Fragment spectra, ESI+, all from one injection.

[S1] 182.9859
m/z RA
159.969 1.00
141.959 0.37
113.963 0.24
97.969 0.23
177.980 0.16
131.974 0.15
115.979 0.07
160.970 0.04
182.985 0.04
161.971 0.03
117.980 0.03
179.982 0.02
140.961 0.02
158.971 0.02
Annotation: Likely inorganic or metal-containing ion. Eluted at 886 s.

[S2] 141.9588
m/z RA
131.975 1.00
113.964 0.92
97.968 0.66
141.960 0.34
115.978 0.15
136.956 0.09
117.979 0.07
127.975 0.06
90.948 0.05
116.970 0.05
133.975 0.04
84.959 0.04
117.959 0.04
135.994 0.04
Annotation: Likely inorganic or metal-containing ion. Eluted at 886 s.

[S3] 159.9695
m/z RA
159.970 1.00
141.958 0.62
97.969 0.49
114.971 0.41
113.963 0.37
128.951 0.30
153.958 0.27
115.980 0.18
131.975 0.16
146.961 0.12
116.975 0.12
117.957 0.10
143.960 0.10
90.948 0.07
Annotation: Likely inorganic or metal-containing ion. Eluted at 886 s.

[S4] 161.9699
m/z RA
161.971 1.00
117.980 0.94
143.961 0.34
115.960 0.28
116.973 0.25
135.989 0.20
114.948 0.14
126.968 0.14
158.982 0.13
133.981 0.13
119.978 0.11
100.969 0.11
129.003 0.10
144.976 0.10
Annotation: Likely inorganic or metal-containing ion. Eluted at 881 s.

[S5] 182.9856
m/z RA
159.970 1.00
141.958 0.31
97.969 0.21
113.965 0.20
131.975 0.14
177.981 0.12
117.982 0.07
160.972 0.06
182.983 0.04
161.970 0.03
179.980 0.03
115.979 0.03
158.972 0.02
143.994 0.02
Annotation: Likely inorganic or metal-containing ion. Eluted at 885 s.

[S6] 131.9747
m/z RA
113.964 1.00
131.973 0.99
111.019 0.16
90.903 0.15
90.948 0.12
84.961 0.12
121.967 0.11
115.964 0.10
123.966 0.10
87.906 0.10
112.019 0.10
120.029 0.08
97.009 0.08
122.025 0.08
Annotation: Likely inorganic or metal-containing ion. Eluted at 885 s.

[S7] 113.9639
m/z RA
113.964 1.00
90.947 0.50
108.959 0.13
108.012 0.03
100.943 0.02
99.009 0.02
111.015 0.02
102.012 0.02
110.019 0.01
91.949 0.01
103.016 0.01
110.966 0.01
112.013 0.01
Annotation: Likely inorganic or metal-containing ion. Eluted at 887 s.

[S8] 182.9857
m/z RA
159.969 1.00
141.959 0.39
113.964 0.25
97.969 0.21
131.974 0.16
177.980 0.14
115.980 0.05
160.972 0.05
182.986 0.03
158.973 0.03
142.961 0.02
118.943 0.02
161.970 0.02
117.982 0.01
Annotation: Likely inorganic or metal-containing ion. Eluted at 889 s.

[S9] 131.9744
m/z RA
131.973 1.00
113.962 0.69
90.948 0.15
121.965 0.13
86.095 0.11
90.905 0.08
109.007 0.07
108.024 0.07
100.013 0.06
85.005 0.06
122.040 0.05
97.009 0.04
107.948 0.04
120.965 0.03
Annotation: Likely inorganic or metal-containing ion. Eluted at 886 s.

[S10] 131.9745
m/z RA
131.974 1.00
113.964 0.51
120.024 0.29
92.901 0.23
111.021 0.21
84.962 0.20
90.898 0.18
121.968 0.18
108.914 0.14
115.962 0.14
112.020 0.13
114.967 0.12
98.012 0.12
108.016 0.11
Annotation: Likely iron adduct ion: FeC2H6NO2+. A better scan would help confirm this. Eluted at 884 s.

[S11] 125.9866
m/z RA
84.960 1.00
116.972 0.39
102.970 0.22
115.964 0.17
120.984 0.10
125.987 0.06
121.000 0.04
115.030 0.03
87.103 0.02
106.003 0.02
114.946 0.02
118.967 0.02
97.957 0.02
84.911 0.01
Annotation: Likely inorganic or metal-containing ion. Eluted at 883 s.

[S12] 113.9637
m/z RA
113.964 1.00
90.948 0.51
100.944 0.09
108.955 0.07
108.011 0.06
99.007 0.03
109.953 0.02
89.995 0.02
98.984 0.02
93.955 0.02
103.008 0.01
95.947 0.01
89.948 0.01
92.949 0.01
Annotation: Likely inorganic or metal-containing ion. Eluted at 885 s.

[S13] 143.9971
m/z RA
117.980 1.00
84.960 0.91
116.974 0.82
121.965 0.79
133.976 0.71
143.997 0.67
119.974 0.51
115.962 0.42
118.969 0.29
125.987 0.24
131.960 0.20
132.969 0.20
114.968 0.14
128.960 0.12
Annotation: Likely inorganic or metal-containing ion. Eluted at 883 s.

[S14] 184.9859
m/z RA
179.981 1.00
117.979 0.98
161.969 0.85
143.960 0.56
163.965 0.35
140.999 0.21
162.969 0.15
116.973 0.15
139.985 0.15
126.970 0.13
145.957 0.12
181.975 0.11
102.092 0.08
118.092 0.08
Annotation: Likely inorganic or metal-containing ion. Eluted at 869 s.

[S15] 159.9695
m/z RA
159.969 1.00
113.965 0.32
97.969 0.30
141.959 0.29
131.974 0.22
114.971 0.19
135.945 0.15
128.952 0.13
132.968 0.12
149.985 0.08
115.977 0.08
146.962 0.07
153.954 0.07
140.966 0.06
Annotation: Likely inorganic or metal-containing ion. Eluted at 888 s.

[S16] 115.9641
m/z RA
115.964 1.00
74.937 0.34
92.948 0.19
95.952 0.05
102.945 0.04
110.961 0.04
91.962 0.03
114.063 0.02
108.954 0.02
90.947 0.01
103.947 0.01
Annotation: Likely inorganic or metal-containing ion. Eluted at 882 s.

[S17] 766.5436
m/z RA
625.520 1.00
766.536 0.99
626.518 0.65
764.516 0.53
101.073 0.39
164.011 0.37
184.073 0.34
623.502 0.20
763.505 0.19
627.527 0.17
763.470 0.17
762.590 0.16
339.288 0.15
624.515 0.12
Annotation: Tentative composition C43H77NO8P+. Likely class: Glycerophospholipids. A better scan would help confirm this. Eluted at 875 s.
Annotated peaks: 164.011 C4H7NO4P+ | 184.073 C5H15NO4P+ | 624.515 C37H71NO4P+ | 625.520 C41H69O4+ | 626.518 C40H68NO4+ | 766.536 precursor

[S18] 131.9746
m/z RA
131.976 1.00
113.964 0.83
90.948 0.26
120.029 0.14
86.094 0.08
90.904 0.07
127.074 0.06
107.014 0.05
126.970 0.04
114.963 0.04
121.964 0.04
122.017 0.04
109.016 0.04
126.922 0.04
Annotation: Likely inorganic or metal-containing ion. Eluted at 887 s.

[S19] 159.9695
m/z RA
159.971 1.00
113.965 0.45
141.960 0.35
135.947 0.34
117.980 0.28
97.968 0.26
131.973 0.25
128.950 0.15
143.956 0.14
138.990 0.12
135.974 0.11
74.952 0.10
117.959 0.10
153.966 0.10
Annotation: Likely inorganic or metal-containing ion. Eluted at 885 s.

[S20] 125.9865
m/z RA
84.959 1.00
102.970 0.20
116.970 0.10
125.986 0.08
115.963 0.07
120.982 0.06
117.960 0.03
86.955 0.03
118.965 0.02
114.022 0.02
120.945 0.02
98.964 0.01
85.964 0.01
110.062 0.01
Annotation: Likely inorganic or metal-containing ion. Eluted at 884 s.

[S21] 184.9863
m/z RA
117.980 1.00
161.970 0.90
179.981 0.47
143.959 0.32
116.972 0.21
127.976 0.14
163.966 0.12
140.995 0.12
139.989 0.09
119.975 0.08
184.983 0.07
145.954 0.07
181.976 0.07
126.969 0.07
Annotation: Likely inorganic or metal-containing ion. Eluted at 881 s.

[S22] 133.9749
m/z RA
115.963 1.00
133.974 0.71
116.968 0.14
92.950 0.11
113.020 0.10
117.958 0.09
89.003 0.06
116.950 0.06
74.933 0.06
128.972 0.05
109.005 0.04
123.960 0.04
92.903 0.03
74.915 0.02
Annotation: Likely inorganic or metal-containing ion. Eluted at 881 s.

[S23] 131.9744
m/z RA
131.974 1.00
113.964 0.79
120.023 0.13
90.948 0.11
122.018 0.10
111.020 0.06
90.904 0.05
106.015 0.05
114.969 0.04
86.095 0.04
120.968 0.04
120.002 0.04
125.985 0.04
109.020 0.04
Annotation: Likely inorganic or metal-containing ion. Eluted at 889 s.

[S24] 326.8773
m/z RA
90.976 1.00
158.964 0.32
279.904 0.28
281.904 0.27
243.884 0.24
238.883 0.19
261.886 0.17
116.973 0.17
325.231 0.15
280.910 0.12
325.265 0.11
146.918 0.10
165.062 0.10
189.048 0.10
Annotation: Likely inorganic or metal-containing ion. Eluted at 871 s.

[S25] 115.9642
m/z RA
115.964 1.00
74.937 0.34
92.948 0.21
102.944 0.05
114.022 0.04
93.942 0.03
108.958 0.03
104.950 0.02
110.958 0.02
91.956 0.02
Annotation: Likely inorganic or metal-containing ion. Eluted at 883 s.

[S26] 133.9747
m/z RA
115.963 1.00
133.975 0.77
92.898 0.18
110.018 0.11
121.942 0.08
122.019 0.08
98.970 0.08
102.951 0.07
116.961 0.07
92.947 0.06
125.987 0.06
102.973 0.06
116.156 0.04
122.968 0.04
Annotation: Likely inorganic or metal-containing ion. A better scan would help confirm this. Eluted at 883 s.

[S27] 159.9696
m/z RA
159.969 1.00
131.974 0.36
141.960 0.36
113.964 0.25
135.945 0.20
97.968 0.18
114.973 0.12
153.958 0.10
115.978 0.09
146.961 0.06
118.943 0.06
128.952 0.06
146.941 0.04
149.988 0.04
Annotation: Likely inorganic or metal-containing ion. Eluted at 887 s.

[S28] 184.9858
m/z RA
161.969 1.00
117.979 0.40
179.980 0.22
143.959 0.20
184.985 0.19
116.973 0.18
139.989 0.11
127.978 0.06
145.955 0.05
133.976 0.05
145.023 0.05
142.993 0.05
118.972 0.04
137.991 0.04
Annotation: Likely inorganic or metal-containing ion. Eluted at 870 s.

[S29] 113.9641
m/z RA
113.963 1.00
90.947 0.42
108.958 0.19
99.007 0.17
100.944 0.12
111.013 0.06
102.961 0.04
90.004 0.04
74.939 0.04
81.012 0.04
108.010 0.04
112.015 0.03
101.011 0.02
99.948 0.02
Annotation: Likely inorganic or metal-containing ion. Eluted at 884 s.

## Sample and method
Organism or sample type: Mus musculus
Instrument: Bruker impact HD (Q-TOF)
Study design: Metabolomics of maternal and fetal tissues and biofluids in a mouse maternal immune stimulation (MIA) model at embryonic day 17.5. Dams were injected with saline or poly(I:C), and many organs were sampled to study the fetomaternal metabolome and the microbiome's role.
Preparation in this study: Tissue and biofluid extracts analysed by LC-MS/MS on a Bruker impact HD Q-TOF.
Material: fetal intestine
Time: embryonic day 17.5
Treatment: poly(I:C) (maternal immune stimulation)
Project: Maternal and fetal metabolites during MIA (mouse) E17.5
Tags: Microbiome, pregnancy, fetomaternal
